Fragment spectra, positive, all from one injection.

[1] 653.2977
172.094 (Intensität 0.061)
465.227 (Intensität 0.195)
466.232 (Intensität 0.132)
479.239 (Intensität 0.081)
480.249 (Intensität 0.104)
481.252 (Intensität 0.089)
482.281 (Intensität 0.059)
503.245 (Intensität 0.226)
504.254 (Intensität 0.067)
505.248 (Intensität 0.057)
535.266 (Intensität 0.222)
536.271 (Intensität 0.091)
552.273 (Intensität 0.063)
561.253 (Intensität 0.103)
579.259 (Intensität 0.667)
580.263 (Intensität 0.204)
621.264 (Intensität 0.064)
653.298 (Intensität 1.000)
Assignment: C37H41N4O7+; most likely C37H40N4O7 as [M+H]+. No structure assigned. Estimated probability 0.74. RT 595 s.
Peak assignments: m/z 653.298 C37H41N4O7+ precursor; m/z 579.259 C34H35N4O5+ (loss of C3H6O2); m/z 561.253 C34H33N4O4+ (loss of C3H8O3); m/z 504.254 C34H34NO3+ (loss of C3H7N3O4); m/z 480.249 C27H34N3O5+ (loss of C10H7NO2); m/z 466.232 C26H32N3O5+ (loss of C11H9NO2)
Candidates for C37H40N4O7 [M+H]+, with the chance of each: C=Cc1c2[nH]c(c1C)C=C1N=C(C(=C(O)C(=O)OC)C3=NC(=CC4=NC(=C2)C(C)=C4CC)C(C)=C3C(=O)OC)C(CCC(=O)OC)C1C, p=0.12; not listed, p=0.88

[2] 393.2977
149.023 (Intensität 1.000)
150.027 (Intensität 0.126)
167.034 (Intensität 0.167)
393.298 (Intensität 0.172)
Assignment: C22H42NaO4+; most likely C22H42O4 as [M+Na]+. No structure assigned. RT 598 s.

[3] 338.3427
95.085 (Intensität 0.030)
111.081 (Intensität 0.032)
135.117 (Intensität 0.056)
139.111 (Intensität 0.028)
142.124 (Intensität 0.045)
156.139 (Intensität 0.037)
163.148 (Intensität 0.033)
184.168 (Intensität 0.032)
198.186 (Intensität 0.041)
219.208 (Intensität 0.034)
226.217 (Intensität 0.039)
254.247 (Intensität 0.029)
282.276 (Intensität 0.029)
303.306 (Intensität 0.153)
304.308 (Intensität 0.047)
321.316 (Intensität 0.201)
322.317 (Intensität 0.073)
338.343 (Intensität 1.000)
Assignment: A weak lead: FA 22:1 amide, C22H43NO, [M+H]+. Estimated probability 0.53. RT 602 s.
Peak assignments: m/z 338.343 C22H44NO+ precursor; m/z 321.316 C22H41O+ (loss of NH3); m/z 303.306 C22H39+ (loss of H2O + NH3); m/z 254.247 C16H32NO+ (loss of C6H12); m/z 226.217 C14H28NO+ (loss of C8H16); m/z 198.186 C12H24NO+ (loss of C10H20); m/z 163.148 C12H19+ (loss of C10H25NO); m/z 139.111 C9H15O+ (loss of C13H29N); m/z 135.117 C10H15+; m/z 111.081 C7H11O+; m/z 95.085 C7H11+

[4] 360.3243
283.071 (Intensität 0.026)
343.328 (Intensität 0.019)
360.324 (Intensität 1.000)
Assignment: Ion formula C22H43NNaO+; adduct and structure open. Another ion of the same compound would help confirm this. RT 604 s.

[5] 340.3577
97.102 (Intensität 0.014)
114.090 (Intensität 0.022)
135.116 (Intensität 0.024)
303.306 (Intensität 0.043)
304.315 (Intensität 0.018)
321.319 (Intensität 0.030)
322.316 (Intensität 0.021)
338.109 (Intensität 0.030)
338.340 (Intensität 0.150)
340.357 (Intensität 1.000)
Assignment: Ion formula probably C22H46NO+. A better scan would help confirm this. RT 626 s.

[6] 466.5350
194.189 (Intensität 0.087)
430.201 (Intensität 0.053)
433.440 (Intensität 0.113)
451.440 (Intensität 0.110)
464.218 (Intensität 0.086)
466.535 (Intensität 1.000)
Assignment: Ion formula probably C32H68N+. RT 633 s.

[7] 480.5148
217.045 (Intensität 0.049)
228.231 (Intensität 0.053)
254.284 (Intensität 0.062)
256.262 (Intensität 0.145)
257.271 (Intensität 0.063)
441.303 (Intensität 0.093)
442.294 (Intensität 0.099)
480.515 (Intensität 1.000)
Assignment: Ion formula probably C32H66NO+. Estimated probability 0.89. RT 633 s.
Peak assignments: m/z 480.515 C32H66NO+ precursor; m/z 256.262 C16H34NO+; m/z 254.284 C17H36N+; m/z 228.231 C14H30NO+
Candidates for C32H65NO [M+H]+, with the chance of each: N-hexadecylhexadecanamide, CCCCCCCCCCCCCCCCNC(=O)CCCCCCCCCCCCCCC, p=0.39; N-octadecyltetradecanamide, CCCCCCCCCCCCCCCCCCNC(=O)CCCCCCCCCCCCC, p=0.09; 2-ethyl-N-hexadecyltetradecanamide, CCCCCCCCCCCCCCCCNC(=O)C(CC)CCCCCCCCCCCC, p=0.07; 2-hexyl-N-(2-hexyldecyl)decanamide, CCCCCCCCC(CCCCCC)CNC(=O)C(CCCCCC)CCCCCCCC, p=0.05; not listed, p=0.40

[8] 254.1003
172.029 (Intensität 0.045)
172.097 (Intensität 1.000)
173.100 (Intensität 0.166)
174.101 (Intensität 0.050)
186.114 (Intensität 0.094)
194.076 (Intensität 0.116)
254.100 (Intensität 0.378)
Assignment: C10H17NNaO5+; most likely C10H17NO5 as [M+Na]+. No structure assigned. Class: Carboxylic acids and derivatives. A better scan would help confirm this. Estimated probability 0.71. RT 639 s.
Peak assignments: m/z 254.100 C10H17NNaO5+ precursor; m/z 172.097 C8H14NO3+ (loss of C2H3NaO2)
Candidates for C10H17NO5 [M+Na]+, with the chance of each: 2-[acetyl(2-acetyloxyethyl)amino]ethyl acetate, CC(=O)OCCN(CCOC(C)=O)C(C)=O, p=0.28; CC(=O)OC1CN2CCC(O)C2C(O)C1O, p=0.05; (2-acetamido-3-acetyloxy-2-methylpropyl) acetate, CC(=O)NC(C)(COC(C)=O)COC(C)=O, p=0.04; CC(=O)OC1CCN2CC(O)C(O)C(O)C12, p=0.03; not listed, p=0.60

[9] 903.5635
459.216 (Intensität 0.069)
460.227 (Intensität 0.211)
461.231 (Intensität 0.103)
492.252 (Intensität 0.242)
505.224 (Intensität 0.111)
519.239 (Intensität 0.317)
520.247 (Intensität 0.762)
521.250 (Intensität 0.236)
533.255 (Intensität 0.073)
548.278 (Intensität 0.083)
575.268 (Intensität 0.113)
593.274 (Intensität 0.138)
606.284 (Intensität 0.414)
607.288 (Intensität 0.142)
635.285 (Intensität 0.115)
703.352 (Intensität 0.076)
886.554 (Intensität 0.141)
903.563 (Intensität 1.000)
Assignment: Ion formula probably C55H75N4O7+. Class: Tetrapyrroles and derivatives. A better scan would help confirm this. Estimated probability 0.76. RT 644 s.
Peak assignments: m/z 903.563 C55H75N4O7+ precursor; m/z 886.554 C55H74N4O6+•; m/z 703.352 C42H47N4O6+; m/z 635.285 C37H39N4O6+; m/z 606.284 C38H40NO6+; m/z 593.274 C35H37N4O5+; m/z 575.268 C35H35N4O4+; m/z 460.227 C32H30NO2+

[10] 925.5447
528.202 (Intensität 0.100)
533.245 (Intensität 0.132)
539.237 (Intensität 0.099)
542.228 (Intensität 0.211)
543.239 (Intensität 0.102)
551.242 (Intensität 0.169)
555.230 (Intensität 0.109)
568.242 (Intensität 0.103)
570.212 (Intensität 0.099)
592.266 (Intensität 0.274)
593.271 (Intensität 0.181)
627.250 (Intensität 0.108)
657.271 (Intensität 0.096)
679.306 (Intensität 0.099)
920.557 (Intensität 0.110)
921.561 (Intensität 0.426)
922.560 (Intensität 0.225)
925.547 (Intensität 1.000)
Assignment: Ion formula probably C55H74N4NaO7+. Class: Tetrapyrroles and derivatives. Another ion of the same compound would help confirm this. Estimated probability 0.78. RT 652 s.
Peak assignments: m/z 925.547 C55H74N4NaO7+ precursor; m/z 657.271 C37H38N4NaO6+; m/z 627.250 C37H36N2NaO6+; m/z 593.271 C33H38N4NaO5+; m/z 555.230 C36H31N2O4+; m/z 539.237 C32H36NaO6+

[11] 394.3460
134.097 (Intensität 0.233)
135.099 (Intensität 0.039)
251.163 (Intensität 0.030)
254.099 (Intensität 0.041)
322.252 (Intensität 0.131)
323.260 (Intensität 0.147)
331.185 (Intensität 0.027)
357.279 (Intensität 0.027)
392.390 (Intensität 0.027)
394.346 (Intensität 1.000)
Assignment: Tentatively DODPA, CC(C)(C)CC(C)(C)c1ccc(Nc2ccc(C(C)(C)CC(C)(C)C)cc2)cc1 (C28H43N, [M+H]+). Class: Benzene and substituted derivatives. Estimated probability 0.68. RT 659 s.
Peak assignments: m/z 394.346 C28H44N+ precursor; m/z 323.260 C23H33N+•; m/z 322.252 C23H32N+ (loss of C5H12); m/z 134.097 C9H12N+
Candidates for C28H43N [M+H]+, with the chance of each: DODPA, CC(C)(C)CC(C)(C)c1ccc(Nc2ccc(C(C)(C)CC(C)(C)C)cc2)cc1, p=0.68; CCCCCC(C)(C)c1ccc(Nc2ccc(C(C)(C)CCCCC)cc2)cc1, p=0.12; CCC(C)(C)C(C)(C)c1ccc(Nc2ccc(C(C)(C)C(C)(C)CC)cc2)cc1, p=0.04; not listed, p=0.16

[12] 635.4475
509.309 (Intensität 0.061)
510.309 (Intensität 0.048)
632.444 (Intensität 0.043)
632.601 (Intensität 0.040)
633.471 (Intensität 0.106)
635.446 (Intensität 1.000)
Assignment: Ion formula C35H64NaO8+; adduct and structure open. A better scan would help confirm this. RT 667 s.

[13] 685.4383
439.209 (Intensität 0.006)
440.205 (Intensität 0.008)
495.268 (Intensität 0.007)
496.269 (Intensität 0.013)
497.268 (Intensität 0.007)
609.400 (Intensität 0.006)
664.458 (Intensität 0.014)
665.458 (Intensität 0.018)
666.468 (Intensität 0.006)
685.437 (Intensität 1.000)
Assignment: Ion formula probably C42H63NaO4P+. RT 674 s.

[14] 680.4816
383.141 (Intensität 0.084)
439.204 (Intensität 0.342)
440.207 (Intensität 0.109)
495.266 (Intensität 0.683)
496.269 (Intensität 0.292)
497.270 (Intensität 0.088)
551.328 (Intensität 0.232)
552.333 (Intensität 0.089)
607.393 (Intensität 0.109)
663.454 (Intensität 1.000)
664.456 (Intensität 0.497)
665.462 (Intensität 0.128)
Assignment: Likely Tris(2,4-di-tert-butylphenyl)phosphate, CC(C)(C)c1ccc(OP(=O)(Oc2ccc(C(C)(C)C)cc2C(C)(C)C)Oc2ccc(C(C)(C)C)cc2C(C)(C)C)c(C(C)(C)C)c1 (C42H63O4P, [M+NH4]+). Class: Organic phosphoric acids and derivatives. Estimated probability 0.78. RT 674 s.
Peak assignments: m/z 663.454 C42H64O4P+ (loss of NH3); m/z 607.393 C38H56O4P+ (loss of C4H11N); m/z 551.328 C34H48O4P+ (loss of C8H19N); m/z 495.266 C30H40O4P+ (loss of C12H27N); m/z 439.204 C26H32O4P+; m/z 383.141 C22H24O4P+
Candidates for C42H63O4P [M+NH4]+, with the chance of each: Tris(2,4-di-tert-butylphenyl)phosphate, CC(C)(C)c1ccc(OP(=O)(Oc2ccc(C(C)(C)C)cc2C(C)(C)C)Oc2ccc(C(C)(C)C)cc2C(C)(C)C)c(C(C)(C)C)c1, p=0.78; not listed, p=0.22

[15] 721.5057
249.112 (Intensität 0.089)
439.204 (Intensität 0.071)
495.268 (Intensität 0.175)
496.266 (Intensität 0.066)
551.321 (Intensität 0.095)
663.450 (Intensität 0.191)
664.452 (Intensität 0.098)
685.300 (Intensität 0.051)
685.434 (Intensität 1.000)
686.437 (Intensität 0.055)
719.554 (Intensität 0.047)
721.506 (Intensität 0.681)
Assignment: Ion formula probably C44H70N2O4P+. Another ion of the same compound would help confirm this. RT 675 s.

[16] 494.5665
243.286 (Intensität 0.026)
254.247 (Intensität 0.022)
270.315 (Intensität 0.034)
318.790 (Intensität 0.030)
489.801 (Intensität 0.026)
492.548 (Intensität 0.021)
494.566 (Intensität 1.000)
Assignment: Ion formula probably C34H72N+. RT 680 s.

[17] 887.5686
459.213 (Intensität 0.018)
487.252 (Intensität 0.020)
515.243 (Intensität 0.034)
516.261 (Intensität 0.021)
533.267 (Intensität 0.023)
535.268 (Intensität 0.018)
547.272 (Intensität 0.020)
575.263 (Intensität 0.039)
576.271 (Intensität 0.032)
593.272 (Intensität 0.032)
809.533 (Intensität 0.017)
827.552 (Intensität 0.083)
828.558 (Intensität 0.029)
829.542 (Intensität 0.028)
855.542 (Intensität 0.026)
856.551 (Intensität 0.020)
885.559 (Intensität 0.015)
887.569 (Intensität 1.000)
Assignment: Ion formula probably C55H75N4O6+. Estimated probability 0.74. RT 691 s.
Peak assignments: m/z 887.569 C55H75N4O6+ precursor; m/z 856.551 C54H72N4O5+•; m/z 855.542 C54H71N4O5+ (loss of CH4O); m/z 827.552 C53H71N4O4+ (loss of C2H4O2); m/z 809.533 C53H69N4O3+ (loss of C2H6O3); m/z 593.272 C35H37N4O5+; m/z 576.271 C37H38NO5+; m/z 575.263 C35H35N4O4+; m/z 547.272 C34H35N4O3+; m/z 535.268 C33H35N4O3+
Candidates for C55H74N4O6 [M+H]+, with the chance of each: C=CC1=C(C)C2=NC1=CC1=NC(=Cc3[nH]c4c(c3C)=C(O)C(C(=O)OC)C=4C3=NC(=C2)C(C)C3CCC(=O)OCC=C(C)CCCC(C)CCCC(C)CCCC(C)C)C(CC)=C1CO, p=0.06; CCC1c2cc3[nH]c4c(c3C)C(=O)C(C(=O)OC)=c4c3nc(cc4[nH]c(cc(n2)C1C)c(=C(C)O)c4C)C(C)C3CCC(=O)OCC=C(C)CCCC(C)CCCC(C)CCC=C(C)C, p=0.06; C=Cc1c(C)c2cc3nc(c4c5[nH]c(cc6nc(cc1[nH]2)C(C)=C6CC)c(C)c5=C(O)C4C(=O)OC)C(CCC(=O)OCC1OC1(C)CCCC(C)CCCC(C)CCCC(C)C)C=3C (in silico), p=0.03; not listed, p=0.85

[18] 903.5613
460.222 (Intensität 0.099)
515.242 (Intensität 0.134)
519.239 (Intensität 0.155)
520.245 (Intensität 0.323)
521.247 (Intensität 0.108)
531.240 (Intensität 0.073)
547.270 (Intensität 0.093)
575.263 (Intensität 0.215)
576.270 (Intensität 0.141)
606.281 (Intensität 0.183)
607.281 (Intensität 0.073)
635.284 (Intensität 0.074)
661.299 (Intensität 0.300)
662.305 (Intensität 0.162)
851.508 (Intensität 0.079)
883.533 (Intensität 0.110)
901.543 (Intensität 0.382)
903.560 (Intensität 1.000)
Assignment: Ion formula probably C55H75N4O7+. A better scan would help confirm this. Estimated probability 0.72. RT 706 s.
Peak assignments: m/z 903.560 C55H75N4O7+ precursor; m/z 851.508 C54H67N4O5+ (loss of CH8O2); m/z 662.305 C39H42N4O6+•; m/z 661.299 C39H41N4O6+; m/z 635.284 C37H39N4O6+; m/z 607.281 C37H39N2O6+; m/z 606.281 C38H40NO6+; m/z 576.270 C32H38N3O7+; m/z 575.263 C35H35N4O4+; m/z 460.222 C27H30N3O4+

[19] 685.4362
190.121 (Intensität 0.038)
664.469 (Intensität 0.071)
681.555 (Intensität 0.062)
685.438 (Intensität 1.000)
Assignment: Ion formula probably C42H63NaO4P+. Another ion of the same compound would help confirm this. RT 708 s.

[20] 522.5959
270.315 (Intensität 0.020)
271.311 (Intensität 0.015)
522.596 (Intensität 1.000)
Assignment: Ion formula C36H76N+; adduct and structure open. A better scan would help confirm this. Estimated probability 0.96. RT 715 s.
Peak assignments: m/z 522.596 C36H76N+ precursor; m/z 270.315 C18H40N+

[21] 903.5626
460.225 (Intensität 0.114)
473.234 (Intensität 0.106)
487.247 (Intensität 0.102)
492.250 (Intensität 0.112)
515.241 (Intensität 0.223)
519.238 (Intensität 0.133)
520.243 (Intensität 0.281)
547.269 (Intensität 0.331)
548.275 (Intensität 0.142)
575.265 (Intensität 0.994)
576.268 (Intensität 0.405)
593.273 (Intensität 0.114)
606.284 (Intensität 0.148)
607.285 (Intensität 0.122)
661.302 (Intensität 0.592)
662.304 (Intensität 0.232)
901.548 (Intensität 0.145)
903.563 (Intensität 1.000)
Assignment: Ion formula probably C55H75N4O7+. A better scan would help confirm this. Estimated probability 0.73. RT 740 s.
Peak assignments: m/z 903.563 C55H75N4O7+ precursor; m/z 661.302 C39H41N4O6+; m/z 606.284 C38H40NO6+; m/z 593.273 C35H37N4O5+; m/z 575.265 C35H35N4O4+; m/z 520.243 C29H34N3O6+
Candidates for C55H74N4O7 [M+H]+, with the chance of each: C=Cc1c(C)c2cc3nc(c4c5nc(cc6[nH]c(cc1[nH]2)c(C)c6CC)C(C)=C5C(=O)OC4(O)C(=O)OC)C(CCC(=O)OCC=C(C)CCCC(C)CCCC(C)CCCC(C)C)C3C, p=0.14; not listed, p=0.86

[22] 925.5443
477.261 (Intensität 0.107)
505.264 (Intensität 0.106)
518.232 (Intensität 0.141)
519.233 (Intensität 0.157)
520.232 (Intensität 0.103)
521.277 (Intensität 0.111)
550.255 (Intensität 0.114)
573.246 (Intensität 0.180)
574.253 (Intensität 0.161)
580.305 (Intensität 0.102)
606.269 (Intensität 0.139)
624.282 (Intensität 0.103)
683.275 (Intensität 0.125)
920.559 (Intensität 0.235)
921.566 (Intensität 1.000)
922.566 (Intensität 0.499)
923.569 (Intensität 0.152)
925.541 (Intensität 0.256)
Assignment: Ion formula probably C55H74N4NaO7+. A better scan would help confirm this. RT 742 s.

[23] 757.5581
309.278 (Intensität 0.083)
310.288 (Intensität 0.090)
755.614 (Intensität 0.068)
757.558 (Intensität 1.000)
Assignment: C44H78NaO8+; most likely C44H78O8 as [M+Na]+. No structure assigned. Class: Benzene and substituted derivatives. Another ion of the same compound would help confirm this. Estimated probability 0.86. RT 742 s.

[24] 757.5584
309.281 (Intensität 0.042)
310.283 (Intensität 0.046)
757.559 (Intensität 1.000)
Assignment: Ion formula C44H78NaO8+; adduct and structure open. Another ion of the same compound would help confirm this. RT 743 s.

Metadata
Organism or sample type: Cyanobacteria
Instrument: maXis
Study design: A library of fractions from cyanobacterial collections was profiled by LC-MS/MS for natural product discovery on plates 32, 33 and 34. Runs are fractions of different collections plus solvent blanks; no experimental groups are compared.
Dataset: Cyanobacteria Plate 32 33 34
Keywords: cyanobacterial extracts
Accession: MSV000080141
